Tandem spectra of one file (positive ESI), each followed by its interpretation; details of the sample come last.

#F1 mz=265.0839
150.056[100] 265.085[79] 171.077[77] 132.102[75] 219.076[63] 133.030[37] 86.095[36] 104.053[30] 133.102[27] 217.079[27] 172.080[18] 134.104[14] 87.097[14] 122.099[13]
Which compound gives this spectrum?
Neutral losses: CH2O2 to 219.076, CH4S to 217.079. Small ions: 86.095 C5H12N+. Commonly read as 86.095 (leucine or isoleucine immonium), though other structures fit. Retention time: 31 s.

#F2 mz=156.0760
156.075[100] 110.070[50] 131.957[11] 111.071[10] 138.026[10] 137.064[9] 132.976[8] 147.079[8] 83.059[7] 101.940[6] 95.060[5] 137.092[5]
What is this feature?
C6H10N3O2+; most likely C6H9N3O2 as [M+H]+. No structure assigned. Retention time: 32 s.

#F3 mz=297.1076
132.100[100] 136.075[49](C8H10NO+) 297.103[36](C13H17N2O6+ precursor) 86.095[31](C5H12N+) 251.103[28] 182.079[27](C9H12NO3+) 165.054[24](C9H9O3+) 166.070[16](C5H12NO5+) 178.082[16] 137.076[16] 156.080[14](C11H10N+) 206.085[13] 147.042[11](C9H7O2+) 192.094[10]
Annotation?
C13H17N2O6+; most likely C13H16N2O6 as [M+H]+. No structure assigned. Estimated probability 0.80. Retention time: 33 s.
Chance of each structure for C13H16N2O6 [M+H]+: Aspartyltyrosine, NC(CC(=O)O)C(=O)NC(Cc1ccc(O)cc1)C(=O)O: 0.32; NC(CC(=O)NC(Cc1ccc(O)cc1)C(=O)O)C(=O)O: 0.06; Tyrosyl-Aspartate, NC(Cc1ccc(O)cc1)C(=O)NC(CC(=O)O)C(=O)O: 0.05; other: 0.57

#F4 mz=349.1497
349.148[100](C16H21N4O5+ precursor) 331.136[55](C16H19N4O4+ (H2O lost)) 303.141[48](C15H19N4O3+ (CH2O2 lost)) 122.027[23] 182.093[19] 231.049[15](C10H7N4O3+) 119.052[14] 138.099[12] 94.062[11] 122.059[11](C7H8NO+) 136.081[11] 259.159[10] 304.151[10] 321.116[9](C14H17N4O5+ (C2H4 lost))
Which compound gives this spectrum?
Best ion formula, uncertain: C16H21N4O5+. Estimated probability 0.53. Retention time: 46 s.

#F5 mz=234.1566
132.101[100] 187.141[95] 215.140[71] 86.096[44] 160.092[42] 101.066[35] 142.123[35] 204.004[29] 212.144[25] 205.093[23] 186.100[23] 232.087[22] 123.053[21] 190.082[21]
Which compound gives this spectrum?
Small ions: 86.096 C5H12N+. Commonly read as 86.096 (leucine or isoleucine immonium), though other structures fit. Retention time: 58 s.

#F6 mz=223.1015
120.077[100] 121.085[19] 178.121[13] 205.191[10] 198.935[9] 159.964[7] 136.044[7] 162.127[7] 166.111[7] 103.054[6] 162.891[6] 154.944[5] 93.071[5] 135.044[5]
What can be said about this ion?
Small ions: 162.127 C11H16N+, 103.054 C8H7+. Retention time: 70 s.

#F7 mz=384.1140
252.073[100] 384.115[48](C14H18N5O8+ precursor) 162.074[13](C6H12NO4+) 188.056[12](C8H6N5O+) 324.096[9] 178.091[9] 373.215[9] 147.033[8] 192.021[8] 331.208[8] 347.126[8] 368.163[8] 234.051[8] 271.044[8]
Best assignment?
[M+H]+ of C14H17N5O8; best candidate, uncertain: S-N6-succinyladenosine, O=C(O)CC(Nc1ncnc2c1ncn2C1OC(CO)C(O)C1O)C(=O)O. Estimated probability 0.57. Retention time: 71 s.
Chance of each structure for C14H17N5O8 [M+H]+: S-N6-succinyladenosine, O=C(O)CC(Nc1ncnc2c1ncn2C1OC(CO)C(O)C1O)C(=O)O: 0.57; other: 0.43

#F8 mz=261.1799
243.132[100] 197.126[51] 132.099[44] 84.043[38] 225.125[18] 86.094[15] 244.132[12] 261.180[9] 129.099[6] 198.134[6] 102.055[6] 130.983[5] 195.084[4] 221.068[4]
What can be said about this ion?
Small ions: 102.055 C4H8NO2+, 84.043 C4H6NO+. Commonly read as 84.043 (glutamate or glutamine fragment), though other structures fit. Retention time: 74 s.

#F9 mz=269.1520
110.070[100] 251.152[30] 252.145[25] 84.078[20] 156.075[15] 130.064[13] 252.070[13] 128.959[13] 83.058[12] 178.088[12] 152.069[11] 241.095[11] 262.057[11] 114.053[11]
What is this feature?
Neutral losses: C3H9NO2 to 178.088. Retention time: 78 s.

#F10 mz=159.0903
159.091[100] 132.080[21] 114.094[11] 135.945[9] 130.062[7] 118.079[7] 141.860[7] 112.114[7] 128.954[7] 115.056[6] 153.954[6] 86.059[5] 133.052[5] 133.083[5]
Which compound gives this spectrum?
Composition C10H11N2+; not identified further. This scan alone may not settle the call. Retention time: 85 s.

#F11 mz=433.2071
205.096[100](C11H13N2O2+) 188.070[85](C11H10NO2+) 146.060[26] 227.076[19](C8H11N4O4+) 86.096[17](C5H12N+) 159.091[15](C10H11N2+) 132.080[14](C9H10N+) 234.102[11] 147.066[11] 395.064[10] 88.040[10](C3H6NO2+) 189.078[9] 253.076[9] 311.147[9]
What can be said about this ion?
Best ion formula, uncertain: C21H29N4O6+. Estimated probability 0.51. Retention time: 85 s.
Chance of each structure for C21H28N4O6 [M+H]+: CCC(C)C(NC(=O)C(N)CC(=O)O)C(=O)NC(Cc1c[nH]c2ccccc12)C(=O)O: 0.07; CC(C)CC(NC(=O)C(N)CC(=O)O)C(=O)NC(Cc1c[nH]c2ccccc12)C(=O)O: 0.05; CC(C)CC(N)C(=O)NC(CC(=O)O)C(=O)NC(Cc1c[nH]c2ccccc12)C(=O)O: 0.04; CC(C)C(N)C(=O)NC(CCC(=O)O)C(=O)NC(Cc1c[nH]c2ccccc12)C(=O)O: 0.03; other: 0.81

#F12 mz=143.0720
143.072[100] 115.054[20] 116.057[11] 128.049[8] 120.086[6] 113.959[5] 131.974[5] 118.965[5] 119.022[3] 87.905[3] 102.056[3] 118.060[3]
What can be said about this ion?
Small ions: 128.049 C9H6N+, 115.054 C9H7+. Retention time: 92 s.

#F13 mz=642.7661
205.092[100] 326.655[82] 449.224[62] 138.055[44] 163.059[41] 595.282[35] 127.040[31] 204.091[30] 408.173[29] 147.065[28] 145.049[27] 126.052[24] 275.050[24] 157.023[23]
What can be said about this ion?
Small ions: 138.055 C7H8NO2+. Retention time: 99 s.

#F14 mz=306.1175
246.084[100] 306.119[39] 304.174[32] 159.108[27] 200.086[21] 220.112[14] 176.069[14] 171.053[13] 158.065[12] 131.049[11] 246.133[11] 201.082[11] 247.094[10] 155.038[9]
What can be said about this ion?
No annotation. Retention time: 103 s.

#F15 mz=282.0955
136.075[100](C8H10NO+ tyrosine immonium) 218.079[50](C12H12NO3+ (CH2O2 + H2O lost)) 182.080[43](C9H12NO3+ (*NC(Cc1ccc(O)cc1)C(=O)O)) 165.054[33](C9H9O3+ (*C(Cc1ccc(O)cc1)C(=O)O)) 236.088[32](C12H14NO4+ (CH2O2 lost)) 264.087[29] 101.021[15] 147.041[11] 123.043[10](C7H7O2+) 200.074[9] 119.048[9](C8H7O+) 172.073[8](C11H10NO+) 137.077[7] 265.093[7]
What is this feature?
Likely O=C(O)CCC(=O)NC(Cc1ccc(O)cc1)C(=O)O (C13H15NO6, [M+H]+). Class: Carboxylic acids and derivatives. Estimated probability 0.72. Retention time: 117 s.
Chance of each structure for C13H15NO6 [M+H]+: O=C(O)CCC(=O)NC(Cc1ccc(O)cc1)C(=O)O: 0.72; other: 0.28

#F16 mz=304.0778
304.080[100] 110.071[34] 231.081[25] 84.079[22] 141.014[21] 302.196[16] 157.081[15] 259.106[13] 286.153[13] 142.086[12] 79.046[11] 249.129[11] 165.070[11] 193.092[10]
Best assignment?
Small ions: 142.086 C7H12NO2+, 84.079 C5H10N+. Commonly read as 84.079 (lysine or pipecolate immonium), though other structures fit. Retention time: 117 s.

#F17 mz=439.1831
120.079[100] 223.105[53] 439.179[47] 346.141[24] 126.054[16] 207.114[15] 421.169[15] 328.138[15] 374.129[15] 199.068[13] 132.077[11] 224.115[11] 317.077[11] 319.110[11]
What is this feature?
Neutral losses: H2O to 421.169. Retention time: 120 s.

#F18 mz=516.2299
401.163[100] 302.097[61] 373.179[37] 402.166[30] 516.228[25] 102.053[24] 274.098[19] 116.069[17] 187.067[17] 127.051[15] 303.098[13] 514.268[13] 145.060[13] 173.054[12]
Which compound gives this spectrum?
Small ions: 116.069 C5H10NO2+, 102.053 C4H8NO2+. Retention time: 125 s.

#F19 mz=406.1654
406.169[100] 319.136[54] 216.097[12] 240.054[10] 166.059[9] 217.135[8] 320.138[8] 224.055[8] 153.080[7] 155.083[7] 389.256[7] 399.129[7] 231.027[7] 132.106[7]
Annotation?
No confident match or formula. Retention time: 127 s.

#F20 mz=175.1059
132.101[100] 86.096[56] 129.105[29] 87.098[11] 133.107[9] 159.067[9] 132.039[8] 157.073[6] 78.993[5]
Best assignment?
Candidate ion formulas, none certain: C7H15N2O3+ (score 0.20, explains 50%). Small ions: 86.096 C5H12N+. Commonly read as 86.096 (leucine or isoleucine immonium), though other structures fit. Retention time: 128 s.

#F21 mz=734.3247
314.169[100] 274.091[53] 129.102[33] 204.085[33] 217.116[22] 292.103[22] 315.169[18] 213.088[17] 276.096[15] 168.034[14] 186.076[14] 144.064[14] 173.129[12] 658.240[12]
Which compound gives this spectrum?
Small ions: 144.064 C6H10NO3+. Retention time: 130 s.

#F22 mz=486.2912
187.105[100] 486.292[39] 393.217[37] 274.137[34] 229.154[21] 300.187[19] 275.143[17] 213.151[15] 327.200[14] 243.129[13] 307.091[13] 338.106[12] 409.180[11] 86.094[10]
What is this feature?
Not annotated. Retention time: 138 s.

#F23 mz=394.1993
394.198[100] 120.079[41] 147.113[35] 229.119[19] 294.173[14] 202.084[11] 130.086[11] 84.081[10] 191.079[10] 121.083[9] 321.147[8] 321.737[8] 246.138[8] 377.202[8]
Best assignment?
Candidate ion formulas, none certain: C16H32N3O6S+ (score 0.28, explains 84%). Small ions: 130.086 C6H12NO2+, 120.079 C8H10N+, 84.081 C5H10N+. Commonly read as 120.079 (phenylalanine immonium), 84.081 (lysine or pipecolate immonium), though other structures fit. Retention time: 140 s.

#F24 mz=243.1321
86.096[100](C5H12N+) 132.101[77](C6H14NO2+) 243.133[69](C11H19N2O4+ precursor) 197.127[58](C10H17N2O2+ (CH2O2 lost)) 198.132[15] 84.046[14] 158.202[9] 180.061[8] 113.066[8] 227.087[8] 144.103[8] 185.066[8] 84.081[7] 129.063[7]
Which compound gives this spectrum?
C11H19N2O4+; most likely C11H18N2O4 as [M+H]+. No structure assigned. Class: Carboxylic acids and derivatives. This scan alone may not settle the call. Estimated probability 0.76. Retention time: 146 s.
Chance of each structure for C11H18N2O4 [M+H]+: Pyroglutamylleucine, CC(C)CC(NC(=O)C1CCC(=O)N1)C(=O)O: 0.07; PyroglutamylIsoleucine, CCC(C)C(NC(=O)C1CCC(=O)N1)C(=O)O: 0.03; other: 0.90

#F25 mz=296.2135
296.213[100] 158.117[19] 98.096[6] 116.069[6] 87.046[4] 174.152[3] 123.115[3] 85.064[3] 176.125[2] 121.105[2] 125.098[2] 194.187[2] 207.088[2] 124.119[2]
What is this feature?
Small ions: 98.096 C6H12N+. Retention time: 160 s.

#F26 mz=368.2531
83.048[100](C5H7O+) 144.099[34] 368.256[26] 115.075[19](C6H11O2+) 158.115[14](C8H16NO2+) 346.213[12] 102.052[12] 127.076[11] 289.203[6] 116.073[5] 89.058[5] 116.107[5](C6H14NO+) 132.078[5] 254.153[5](C17H20NO+)
Which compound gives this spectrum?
Best ion formula, uncertain: C19H34N3O4+. This scan alone may not settle the call. Estimated probability 0.62. Retention time: 208 s.

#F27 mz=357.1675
137.059[100](C8H9O2+) 177.090[98](C11H13O2+) 163.075[55] 145.064[32](C10H9O+) 207.100[20](C12H15O3+) 178.093[19] 117.068[15](C9H9+) 179.070[15](C10H11O3+) 355.205[13] 355.271[13] 315.116[12] 211.132[11](C12H19O3+) 88.033[11] 141.049[11]
Annotation?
Composition C21H25O5+; not identified further. Estimated probability 0.98. Retention time: 228 s.
Chance of each structure: Hexahydrocurcumin, COc1cc(CCC(=O)CC(O)CCc2ccc(O)c(OC)c2)ccc1O as [M+H-H2O]+: 0.30; COc1cc(CCC(=O)CC(CC(C)=O)c2ccc(O)cc2)ccc1O as [M+H]+: 0.03; other: 0.67

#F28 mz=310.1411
310.138[100](C17H21NNaO3+ precursor) 217.090[18] 279.122[15] 119.072[14] 120.996[13] 159.112[13] 273.239[12] 95.048[11](C6H7O+) 226.131[11] 157.097[10] 166.075[10] 109.099[10] 241.083[10] 207.133[9]
What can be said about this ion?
Best ion formula, uncertain: C17H21NNaO3+. This ion alone may not settle the call. Estimated probability 0.84. Retention time: 257 s.

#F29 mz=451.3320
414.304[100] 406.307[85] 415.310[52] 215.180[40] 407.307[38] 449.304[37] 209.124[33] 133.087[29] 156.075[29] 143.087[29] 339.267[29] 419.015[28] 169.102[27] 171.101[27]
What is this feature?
Neutral losses: 2 H2O to 415.310, CH3NO to 406.307. Retention time: 257 s.

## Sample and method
Organism: Homo sapiens
Mass spectrometer: maXis impact HD
Extract: 90% ethanol-water
Material: stool (fecal swab)
Method: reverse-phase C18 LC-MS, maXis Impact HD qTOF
Project: American Gut Phase 1 - Metabolomics
Repository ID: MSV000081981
